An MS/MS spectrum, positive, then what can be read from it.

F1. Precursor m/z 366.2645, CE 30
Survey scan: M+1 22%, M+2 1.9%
strong (>30%): 88.112 [C5H14N+]
Call: Tentative composition C21H36NO4+. This scan alone may not settle the call. Estimated probability 0.90. Retention time: 727 s.
Chance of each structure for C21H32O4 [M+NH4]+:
CC(=O)C1(O)CCC2C3CCC4CC(O)CCC4(C)C3C(=O)CC21C 0.10
not listed 0.90

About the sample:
Source: Arabidopsis thaliana
Instrument: Thermo Q Exactive HF hybrid Orbitrap
Material: plant tissue
Method: lipidomics, CSH C18, positive mode
Title: Arabidopsis Nit1 knockout metabolomics
